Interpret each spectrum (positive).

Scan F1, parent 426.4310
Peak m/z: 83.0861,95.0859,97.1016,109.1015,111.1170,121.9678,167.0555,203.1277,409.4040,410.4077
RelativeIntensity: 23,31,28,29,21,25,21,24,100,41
annotation: C6H11+,C7H11+,C7H13+,C8H13+,C8H15+,-,-,-,C27H53O2+ loss of NH3,-
-> Best ion formula, uncertain: C27H56NO2+. Another ion of the same compound would help confirm this. Confidence 0.88. Retention time: 6.6 min.

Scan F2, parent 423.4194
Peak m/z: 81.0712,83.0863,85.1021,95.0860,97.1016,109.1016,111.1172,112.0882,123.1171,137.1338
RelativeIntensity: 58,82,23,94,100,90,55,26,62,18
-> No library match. Tentative formulas, best first: C28H55O2+ 0.82. Top candidate: [M+H]+ of C28H54O2. Assuming C28H55O2+: main product ions: 123.1171 C9H15+, 111.1172 C8H15+, 109.1016 C8H13+, 97.1016 C7H13+, 95.0860 C7H11+, 85.1021 C6H13+, 83.0863 C6H11+. Retention time: 6.7 min.

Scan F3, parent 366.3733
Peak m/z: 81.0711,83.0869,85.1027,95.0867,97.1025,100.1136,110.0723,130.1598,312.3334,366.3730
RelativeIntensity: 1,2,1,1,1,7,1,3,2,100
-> Best ion formula, uncertain: C24H48NO+. Retention time: 6.8 min.

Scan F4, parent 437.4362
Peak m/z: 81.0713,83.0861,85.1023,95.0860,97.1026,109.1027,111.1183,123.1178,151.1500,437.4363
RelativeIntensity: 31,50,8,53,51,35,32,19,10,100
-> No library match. Formula: undetermined. Fragments with one fitting formula: 123.1178 C9H15+, 95.0860 C7H11+, 83.0861 C6H11+. Retention time: 7.1 min.

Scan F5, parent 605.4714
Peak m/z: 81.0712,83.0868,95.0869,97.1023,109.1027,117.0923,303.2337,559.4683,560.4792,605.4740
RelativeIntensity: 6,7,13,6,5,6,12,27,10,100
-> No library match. Formula: undetermined. Mass differences fit CH2O2 to 559.4683. Retention time: 7.2 min.

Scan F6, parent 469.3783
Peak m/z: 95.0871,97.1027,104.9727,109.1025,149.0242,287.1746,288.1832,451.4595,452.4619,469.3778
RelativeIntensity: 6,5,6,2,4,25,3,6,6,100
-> Tentatively ditridecyl hydrogen phosphite, CCCCCCCCCCCCCOP(O)OCCCCCCCCCCCCC or a related isomer (C26H55O3P, [M+Na]+). Retention time: 7.2 min.

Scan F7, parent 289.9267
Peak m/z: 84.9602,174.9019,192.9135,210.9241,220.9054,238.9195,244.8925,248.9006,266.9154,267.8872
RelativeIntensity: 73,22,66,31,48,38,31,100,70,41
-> Reads as inorganic or metal-containing ion. Confidence 0.80. Retention time: 8.3 min.

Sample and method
Instrument: Orbitrap (Q-Exactive)
Preparation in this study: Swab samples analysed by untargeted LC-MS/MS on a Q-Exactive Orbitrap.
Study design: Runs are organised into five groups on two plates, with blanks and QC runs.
This injection: run type: pooled QC
